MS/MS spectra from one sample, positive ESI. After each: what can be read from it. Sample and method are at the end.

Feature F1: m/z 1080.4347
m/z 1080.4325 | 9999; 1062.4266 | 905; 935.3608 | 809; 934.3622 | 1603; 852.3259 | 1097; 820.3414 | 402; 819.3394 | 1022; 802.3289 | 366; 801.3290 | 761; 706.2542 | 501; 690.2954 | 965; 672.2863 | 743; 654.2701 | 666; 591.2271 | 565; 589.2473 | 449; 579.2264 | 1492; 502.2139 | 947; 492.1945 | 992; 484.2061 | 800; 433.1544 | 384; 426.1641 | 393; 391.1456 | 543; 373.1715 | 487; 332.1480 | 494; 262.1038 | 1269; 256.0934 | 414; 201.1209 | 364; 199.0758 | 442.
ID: Precursor loses H2O to 1062.4266. tR 1.5 min.

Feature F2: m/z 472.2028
m/z 304.1587 | 432 C11H22N5O5+ loss of C8H8O4; 246.1407 | 416; 245.1131 | 784 C10H17N2O5+; 244.1322 | 633 C15H18NO2+; 244.0906 | 707 C9H14N3O5+; 228.1330 | 559 C10H18N3O3+; 227.0661 | 1102 C9H11N2O5+; 226.1570 | 476 C16H20N+; 226.0802 | 492 C9H12N3O4+; 225.1192 | 566 C6H17N4O5+; 212.1089 | 1808; 211.1073 | 9999 C10H15N2O3+; 201.1205 | 702; 200.1416 | 435 C14H18N+; 187.1085 | 407 C8H15N2O3+; 181.0576 | 395; 173.1319 | 571 C13H17+; 170.0976 | 529; 169.0962 | 3796 C8H13N2O2+; 156.0765 | 464 C6H10N3O2+; 142.1027 | 395; 141.1012 | 1506 C7H13N2O+; 133.0602 | 2101 C4H9N2O3+; 129.1017 | 753 C6H13N2O+; 113.0338 | 1084 C4H5N2O2+; 102.0524 | 1527; 87.0563 | 460 C3H7N2O+; 85.0403 | 596 C3H5N2O+.
ID: Best ion formula, uncertain: C19H30N5O9+. tR 1.3 min.

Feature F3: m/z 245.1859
m/z 208.1096 | 1393; 199.1868 | 863; 198.0008 | 826; 191.0287 | 696; 182.0444 | 2306; 181.1015 | 1697; 181.0576 | 1080; 172.0767 | 740; 140.0069 | 1277; 139.0517 | 826; 138.0900 | 762; 136.0374 | 1428; 130.1036 | 776; 130.0623 | 1356; 129.1007 | 1008 C6H13N2O+ loss of C6H12O2; 124.9887 | 747; 123.0673 | 703; 120.0799 | 3313 C8H10N+ loss of C4H15NO3; 115.0837 | 1167; 110.0570 | 1269; 107.0637 | 682; 101.0228 | 1457 C4H5O3+ loss of C8H20N2; 101.0078 | 710; 94.0657 | 906 C6H8N+ loss of C6H17NO3; 91.0521 | 768; 86.0948 | 9999 C5H12N+ loss of C7H13NO3; 85.0321 | 805; 84.0794 | 1363 C5H10N+ loss of C7H15NO3.
ID: Best ion formula, uncertain: C12H25N2O3+. tR 1.5 min.

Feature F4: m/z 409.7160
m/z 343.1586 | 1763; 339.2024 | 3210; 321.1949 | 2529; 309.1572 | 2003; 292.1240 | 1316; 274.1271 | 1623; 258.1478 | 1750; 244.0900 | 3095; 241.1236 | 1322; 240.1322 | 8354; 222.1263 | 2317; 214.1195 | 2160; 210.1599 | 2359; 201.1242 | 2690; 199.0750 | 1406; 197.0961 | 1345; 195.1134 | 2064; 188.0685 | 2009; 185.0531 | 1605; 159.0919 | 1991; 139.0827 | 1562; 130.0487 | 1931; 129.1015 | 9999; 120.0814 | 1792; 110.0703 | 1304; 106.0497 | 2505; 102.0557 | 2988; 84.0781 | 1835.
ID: Fragments with one fitting formula: 106.0497 C3H8NO3+, 102.0557 C4H8NO2+. tR 1.3 min.

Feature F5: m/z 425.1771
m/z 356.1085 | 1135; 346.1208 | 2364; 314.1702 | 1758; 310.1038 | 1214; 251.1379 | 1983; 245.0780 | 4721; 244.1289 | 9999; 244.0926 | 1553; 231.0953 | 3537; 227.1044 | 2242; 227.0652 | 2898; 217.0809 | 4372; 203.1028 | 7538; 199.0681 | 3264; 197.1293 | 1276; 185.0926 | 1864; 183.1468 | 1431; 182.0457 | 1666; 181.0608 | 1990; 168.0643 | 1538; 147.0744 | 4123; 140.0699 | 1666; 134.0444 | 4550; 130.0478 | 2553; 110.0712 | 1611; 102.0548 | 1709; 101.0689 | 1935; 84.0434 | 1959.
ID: Fragments with one fitting formula: 147.0744 C5H11N2O3+, 102.0548 C4H8NO2+. tR 1.3 min.

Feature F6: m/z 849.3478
m/z 849.3443 | 9999 precursor; 716.3079 | 1782; 698.2968 | 726; 620.2601 | 756; 619.2594 | 1337; 605.2788 | 729; 588.2484 | 2352; 570.2411 | 1927; 560.2562 | 993; 486.2200 | 1927; 475.1654 | 2347; 469.1895 | 748; 457.1538 | 1495; 376.1891 | 850; 375.1885 | 3134; 374.1182 | 915; 359.1621 | 755; 358.1624 | 2009; 328.1140 | 732; 262.1028 | 2773; 245.0765 | 3144; 244.1304 | 865; 244.0941 | 1245; 242.1496 | 3952 C11H20N3O3+; 231.0999 | 1302 C14H15O3+; 217.0827 | 1431; 203.1019 | 1776; 199.0696 | 1125 C8H11N2O4+.
ID: Best ion formula, uncertain: C33H53N8O18+. tR 1.4 min.

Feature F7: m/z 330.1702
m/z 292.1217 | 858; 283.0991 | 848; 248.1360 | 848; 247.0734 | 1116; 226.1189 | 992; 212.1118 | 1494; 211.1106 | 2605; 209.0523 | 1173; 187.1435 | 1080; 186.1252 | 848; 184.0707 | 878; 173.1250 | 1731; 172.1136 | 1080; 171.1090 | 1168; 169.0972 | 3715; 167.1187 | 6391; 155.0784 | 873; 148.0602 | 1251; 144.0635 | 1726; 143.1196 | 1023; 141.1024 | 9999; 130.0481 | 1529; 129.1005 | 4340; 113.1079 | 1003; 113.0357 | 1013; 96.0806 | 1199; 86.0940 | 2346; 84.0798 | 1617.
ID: Fragments with one fitting formula: 141.1024 C7H13N2O+, 113.1079 C6H13N2+, 96.0806 C6H10N+, 84.0798 C5H10N+. Often a marker: 84.0798 (lysine or pipecolate immonium); isomers are possible. tR 1.9 min.

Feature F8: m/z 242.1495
m/z 226.1231 | 316; 225.1226 | 1114 C11H17N2O3+ loss of NH3; 198.1303 | 1360; 197.1279 | 9999 C10H17N2O2+ loss of CH3NO; 169.1348 | 1786; 152.1101 | 719; 141.1017 | 2107 C7H13N2O+ loss of C4H7NO2; 138.0569 | 322; 129.0659 | 659 C5H9N2O2+ loss of C6H11NO; 124.1136 | 327; 113.1049 | 733; 113.0322 | 301; 110.0706 | 518 C5H8N3+ loss of C6H12O3; 96.0456 | 350; 86.0934 | 2275; 84.0436 | 3379 C4H6NO+ loss of C7H14N2O2.
ID: C11H20N3O3+; most likely C11H19N3O3 as [M+H]+. No structure assigned. This scan alone may not settle the call. tR 1.2 min.
Ranked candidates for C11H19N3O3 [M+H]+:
  CC(C)CC1NC(=O)C(CCC(N)=O)NC1=O, p=0.30
  other, p=0.70

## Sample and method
Sample origin: Staphylococcus aureus
Mass spectrometer: impact
Method: positive polarity, MS2
Time: 0.5 h
Strain: LAC
Medium: CA-MHB
Title: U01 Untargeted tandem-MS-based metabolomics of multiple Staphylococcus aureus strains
